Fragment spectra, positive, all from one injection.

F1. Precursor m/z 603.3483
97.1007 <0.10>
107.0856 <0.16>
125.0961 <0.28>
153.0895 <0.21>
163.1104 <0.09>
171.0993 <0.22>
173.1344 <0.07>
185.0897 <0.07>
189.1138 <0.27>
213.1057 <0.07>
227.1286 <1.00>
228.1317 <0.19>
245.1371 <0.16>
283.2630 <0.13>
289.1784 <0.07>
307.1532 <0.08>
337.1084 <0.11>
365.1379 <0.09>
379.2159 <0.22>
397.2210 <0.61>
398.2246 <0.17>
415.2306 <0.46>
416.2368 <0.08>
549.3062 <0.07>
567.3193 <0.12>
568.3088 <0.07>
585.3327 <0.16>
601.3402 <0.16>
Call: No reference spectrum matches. Formula: undetermined. Losses from the precursor: H2O to 585.3327. By mass alone: 97.1007 C7H13+. RT = 10.5 min

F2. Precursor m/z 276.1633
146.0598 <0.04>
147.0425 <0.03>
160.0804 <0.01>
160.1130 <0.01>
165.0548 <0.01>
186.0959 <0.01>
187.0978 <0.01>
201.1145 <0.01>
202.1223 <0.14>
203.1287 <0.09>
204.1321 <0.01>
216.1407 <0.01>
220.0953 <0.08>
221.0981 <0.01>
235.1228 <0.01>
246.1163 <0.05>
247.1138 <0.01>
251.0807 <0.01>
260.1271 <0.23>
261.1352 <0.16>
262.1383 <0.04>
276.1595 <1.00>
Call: Fragment formulas: 260.1271 C15H18NO3+, 220.0953 C12H14NO3+, 202.1223 C13H16NO+. C16H22NO3+; most likely C16H21NO3 as [M+H]+. No structure assigned. Estimated probability 0.84. RT = 10.9 min

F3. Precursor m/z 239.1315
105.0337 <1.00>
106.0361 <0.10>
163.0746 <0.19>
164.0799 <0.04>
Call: C13H19O4+; most likely C13H18O4 as [M+H]+. No structure assigned. Likely class: Benzene and substituted derivatives. Estimated probability 0.81. RT = 9.9 min.
Structure candidates for C13H18O4 [M+H]+, most likely first: 1-(2-hydroxypropoxy)propan-2-yl benzoate, CC(O)COCC(C)OC(=O)c1ccccc1: 0.08; 2-(2-hydroxypropoxy)propyl benzoate, CC(O)COC(C)COC(=O)c1ccccc1: 0.06; 3-(3-hydroxypropoxy)propyl benzoate, O=C(OCCCOCCCO)c1ccccc1: 0.06; 1-(1-hydroxypropan-2-yloxy)propan-2-yl benzoate, CC(CO)OCC(C)OC(=O)c1ccccc1: 0.03; 2-(1-hydroxypropan-2-yloxy)propyl benzoate, CC(CO)OC(C)COC(=O)c1ccccc1: 0.03; not listed: 0.74

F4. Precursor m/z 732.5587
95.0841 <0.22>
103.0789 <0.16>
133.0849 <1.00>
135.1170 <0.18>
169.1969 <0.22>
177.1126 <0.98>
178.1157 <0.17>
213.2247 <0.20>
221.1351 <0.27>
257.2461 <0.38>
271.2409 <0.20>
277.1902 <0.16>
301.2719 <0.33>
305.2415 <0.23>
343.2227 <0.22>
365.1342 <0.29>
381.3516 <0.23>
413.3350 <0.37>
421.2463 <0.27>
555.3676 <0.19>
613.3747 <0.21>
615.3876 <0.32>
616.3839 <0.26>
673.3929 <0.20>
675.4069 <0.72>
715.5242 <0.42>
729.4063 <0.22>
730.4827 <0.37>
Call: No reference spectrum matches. Formula: undetermined. By mass alone: 169.1969 C12H25+. RT = 11.8 min

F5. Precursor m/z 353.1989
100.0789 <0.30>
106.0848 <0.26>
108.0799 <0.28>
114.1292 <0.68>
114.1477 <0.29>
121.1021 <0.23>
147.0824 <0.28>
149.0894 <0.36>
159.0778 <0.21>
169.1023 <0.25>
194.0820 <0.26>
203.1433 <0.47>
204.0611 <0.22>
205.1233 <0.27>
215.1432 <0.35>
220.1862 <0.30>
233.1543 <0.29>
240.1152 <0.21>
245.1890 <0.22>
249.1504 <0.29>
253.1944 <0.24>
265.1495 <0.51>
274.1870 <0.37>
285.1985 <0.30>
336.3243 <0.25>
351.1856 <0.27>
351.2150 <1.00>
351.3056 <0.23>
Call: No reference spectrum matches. Formula: undetermined. By mass alone: 121.1021 C9H13+, 114.1292 C7H16N+, 106.0848 C4H12NO2+. RT = 10.2 min

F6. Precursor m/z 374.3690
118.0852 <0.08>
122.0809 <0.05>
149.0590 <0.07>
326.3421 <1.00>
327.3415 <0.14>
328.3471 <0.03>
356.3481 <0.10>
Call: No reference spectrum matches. Formula: undetermined. By mass alone: 122.0809 C4H12NO3+, 118.0852 C5H12NO2+. RT = 10.4 min

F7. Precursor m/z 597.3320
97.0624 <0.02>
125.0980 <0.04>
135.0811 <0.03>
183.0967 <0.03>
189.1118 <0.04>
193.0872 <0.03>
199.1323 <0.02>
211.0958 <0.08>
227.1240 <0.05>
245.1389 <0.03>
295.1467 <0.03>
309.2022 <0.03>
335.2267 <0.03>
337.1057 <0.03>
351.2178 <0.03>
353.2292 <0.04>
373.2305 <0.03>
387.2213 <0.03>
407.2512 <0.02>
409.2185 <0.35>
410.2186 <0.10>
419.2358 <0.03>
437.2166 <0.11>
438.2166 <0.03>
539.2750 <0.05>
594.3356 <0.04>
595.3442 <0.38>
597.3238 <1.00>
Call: C29H50NaO11+; most likely C29H50O11 as [M+Na]+. No structure assigned. This scan alone may not settle the call. Estimated probability 0.71. RT = 10.4 min

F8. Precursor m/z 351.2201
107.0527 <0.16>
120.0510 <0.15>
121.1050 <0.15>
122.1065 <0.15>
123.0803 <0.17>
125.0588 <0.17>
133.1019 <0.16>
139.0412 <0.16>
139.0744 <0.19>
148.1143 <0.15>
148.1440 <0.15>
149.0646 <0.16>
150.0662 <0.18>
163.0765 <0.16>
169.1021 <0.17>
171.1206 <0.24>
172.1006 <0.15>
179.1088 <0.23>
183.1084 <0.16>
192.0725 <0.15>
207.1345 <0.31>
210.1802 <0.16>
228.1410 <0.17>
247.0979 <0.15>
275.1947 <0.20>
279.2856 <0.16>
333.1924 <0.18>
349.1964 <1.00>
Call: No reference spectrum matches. Formula: undetermined. By mass alone: 148.1440 C6H18N3O+. RT = 10.3 min

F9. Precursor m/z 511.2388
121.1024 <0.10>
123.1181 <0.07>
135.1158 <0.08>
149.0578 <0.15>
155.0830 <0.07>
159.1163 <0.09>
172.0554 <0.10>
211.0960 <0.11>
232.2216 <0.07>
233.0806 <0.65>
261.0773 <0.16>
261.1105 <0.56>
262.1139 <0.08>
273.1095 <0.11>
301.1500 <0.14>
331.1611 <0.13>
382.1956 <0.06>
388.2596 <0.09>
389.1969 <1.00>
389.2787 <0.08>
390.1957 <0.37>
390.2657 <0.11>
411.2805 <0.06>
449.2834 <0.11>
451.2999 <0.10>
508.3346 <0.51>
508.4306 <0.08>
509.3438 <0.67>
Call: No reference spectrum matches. Formula: undetermined. By mass alone: 123.1181 C9H15+, 121.1024 C9H13+. RT = 11.5 min

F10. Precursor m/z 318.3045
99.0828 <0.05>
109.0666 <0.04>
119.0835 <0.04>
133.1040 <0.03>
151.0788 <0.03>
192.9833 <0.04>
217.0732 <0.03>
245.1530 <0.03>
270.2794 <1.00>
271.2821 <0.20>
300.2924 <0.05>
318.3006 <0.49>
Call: Best ion formula, uncertain: C18H40NO3+. This scan alone may not settle the call. Estimated probability 0.74. RT = 9.7 min

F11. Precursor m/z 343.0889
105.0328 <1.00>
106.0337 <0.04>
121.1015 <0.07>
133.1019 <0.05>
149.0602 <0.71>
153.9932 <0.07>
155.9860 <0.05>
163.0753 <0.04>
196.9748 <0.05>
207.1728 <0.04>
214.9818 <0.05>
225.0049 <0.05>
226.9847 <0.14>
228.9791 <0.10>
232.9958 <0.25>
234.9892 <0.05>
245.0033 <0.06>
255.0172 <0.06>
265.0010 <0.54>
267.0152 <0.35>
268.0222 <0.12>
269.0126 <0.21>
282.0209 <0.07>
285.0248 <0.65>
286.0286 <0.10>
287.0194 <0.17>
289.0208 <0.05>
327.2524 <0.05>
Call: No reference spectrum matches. Formula candidates: C12H15N4O8+ (score 0.20, explains 77%). RT = 10.8 min

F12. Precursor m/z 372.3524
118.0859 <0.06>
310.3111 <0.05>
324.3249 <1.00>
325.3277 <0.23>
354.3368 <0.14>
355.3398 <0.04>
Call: Tentatively N,N-bis(2-hydroxyethyl)octadec-9-en-1-amine oxide, CCCCCCCCC=CCCCCCCCC[N+]([O-])(CCO)CCO or a related isomer (C22H45NO3, [M+H]+). Estimated probability 0.57. RT = 10.1 min.
Structure candidates for C22H45NO3 [M+H]+, most likely first: N,N-bis(2-hydroxyethyl)octadec-9-en-1-amine oxide, CCCCCCCCC=CCCCCCCCC[N+]([O-])(CCO)CCO: 0.57; not listed: 0.43

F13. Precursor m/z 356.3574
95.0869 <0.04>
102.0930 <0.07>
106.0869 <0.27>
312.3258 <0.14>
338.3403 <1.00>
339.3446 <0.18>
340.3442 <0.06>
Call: Tentatively n-oleyldiethanolamine, CCCCCCCCC=CCCCCCCCCN(CCO)CCO or a related isomer (C22H45NO2, [M+H]+). Estimated probability 0.51. RT = 10.1 min.
Structure candidates, most likely first: n-oleyldiethanolamine, CCCCCCCCC=CCCCCCCCCN(CCO)CCO as [M+H]+: 0.51; 16-cyclohexylhexadecanoic acid, O=C(O)CCCCCCCCCCCCCCCC1CCCCC1 as [M+NH4]+: 0.05; not listed: 0.44

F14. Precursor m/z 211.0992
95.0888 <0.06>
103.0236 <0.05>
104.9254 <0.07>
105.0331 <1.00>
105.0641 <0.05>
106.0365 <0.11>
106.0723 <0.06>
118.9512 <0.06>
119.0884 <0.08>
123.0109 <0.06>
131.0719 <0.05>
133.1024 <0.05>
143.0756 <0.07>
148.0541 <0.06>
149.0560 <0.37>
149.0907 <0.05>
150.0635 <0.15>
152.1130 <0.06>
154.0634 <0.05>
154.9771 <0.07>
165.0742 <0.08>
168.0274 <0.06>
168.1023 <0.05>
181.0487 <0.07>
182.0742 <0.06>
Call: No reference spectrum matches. Formula: undetermined. By mass alone: 149.0907 C5H13N2O3+. RT = 9.4 min

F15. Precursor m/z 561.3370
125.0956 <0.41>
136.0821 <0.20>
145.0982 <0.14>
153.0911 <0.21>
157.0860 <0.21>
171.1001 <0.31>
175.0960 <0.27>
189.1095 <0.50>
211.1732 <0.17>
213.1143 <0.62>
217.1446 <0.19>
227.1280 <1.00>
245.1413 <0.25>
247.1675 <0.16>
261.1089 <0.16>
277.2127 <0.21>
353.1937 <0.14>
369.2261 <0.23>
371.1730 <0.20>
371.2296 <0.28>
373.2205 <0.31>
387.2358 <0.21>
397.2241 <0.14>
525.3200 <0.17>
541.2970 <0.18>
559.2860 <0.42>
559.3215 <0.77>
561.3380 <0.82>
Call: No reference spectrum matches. Formula: undetermined. Losses from the precursor: 2 H2O to 525.3200. RT = 10.2 min

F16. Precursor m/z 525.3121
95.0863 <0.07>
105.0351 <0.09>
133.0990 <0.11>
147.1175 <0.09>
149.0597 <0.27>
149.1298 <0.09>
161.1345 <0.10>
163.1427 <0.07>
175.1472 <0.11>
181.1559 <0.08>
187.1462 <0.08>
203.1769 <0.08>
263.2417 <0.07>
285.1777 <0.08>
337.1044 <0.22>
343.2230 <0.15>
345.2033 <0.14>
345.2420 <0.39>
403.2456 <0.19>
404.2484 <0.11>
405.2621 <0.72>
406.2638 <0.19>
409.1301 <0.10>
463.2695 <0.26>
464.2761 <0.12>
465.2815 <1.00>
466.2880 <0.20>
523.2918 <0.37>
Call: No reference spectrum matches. Formula: undetermined. By mass alone: 163.1427 C7H19N2O2+, 95.0863 C7H11+. RT = 10.9 min

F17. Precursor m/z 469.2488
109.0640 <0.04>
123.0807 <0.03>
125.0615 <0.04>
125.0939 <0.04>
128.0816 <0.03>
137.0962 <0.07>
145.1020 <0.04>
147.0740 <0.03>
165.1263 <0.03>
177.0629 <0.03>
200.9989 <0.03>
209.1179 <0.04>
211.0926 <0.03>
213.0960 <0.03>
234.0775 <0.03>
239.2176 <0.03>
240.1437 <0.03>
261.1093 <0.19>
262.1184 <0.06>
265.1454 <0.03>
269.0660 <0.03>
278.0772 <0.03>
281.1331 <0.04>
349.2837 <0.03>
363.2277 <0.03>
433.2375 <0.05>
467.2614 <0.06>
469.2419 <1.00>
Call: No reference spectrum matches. Formula: undetermined. By mass alone: 125.0615 C7H9O2+. RT = 10.0 min

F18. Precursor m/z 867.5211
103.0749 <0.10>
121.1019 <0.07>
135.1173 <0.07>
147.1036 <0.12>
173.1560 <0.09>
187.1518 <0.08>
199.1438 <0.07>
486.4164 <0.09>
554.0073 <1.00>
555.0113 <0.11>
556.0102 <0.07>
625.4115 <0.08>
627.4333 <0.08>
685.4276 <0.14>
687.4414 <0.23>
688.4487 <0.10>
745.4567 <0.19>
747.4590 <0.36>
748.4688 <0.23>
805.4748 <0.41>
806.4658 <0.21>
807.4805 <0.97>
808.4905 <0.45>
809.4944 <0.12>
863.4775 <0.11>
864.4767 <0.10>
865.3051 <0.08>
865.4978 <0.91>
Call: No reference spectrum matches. Formula: undetermined. By mass alone: 135.1173 C10H15+, 121.1019 C9H13+. RT = 11.6 min

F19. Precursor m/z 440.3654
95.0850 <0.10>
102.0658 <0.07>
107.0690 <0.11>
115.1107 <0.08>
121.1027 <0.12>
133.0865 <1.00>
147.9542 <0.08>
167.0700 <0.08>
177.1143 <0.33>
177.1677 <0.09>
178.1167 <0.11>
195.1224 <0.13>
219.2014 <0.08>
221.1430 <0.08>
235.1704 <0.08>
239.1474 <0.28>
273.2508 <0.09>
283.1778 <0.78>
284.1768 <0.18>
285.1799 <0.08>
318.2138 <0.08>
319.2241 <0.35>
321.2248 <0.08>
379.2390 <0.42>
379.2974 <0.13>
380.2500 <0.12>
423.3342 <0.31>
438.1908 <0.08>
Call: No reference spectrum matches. Formula: undetermined. By mass alone: 121.1027 C9H13+, 107.0690 C4H11O3+. RT = 11.1 min

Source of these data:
Study organism: Colostethus panamansis
MS platform: maXis
Medium: R2A broth
Setting: ventral skin
Extract: ethyl acetate
Data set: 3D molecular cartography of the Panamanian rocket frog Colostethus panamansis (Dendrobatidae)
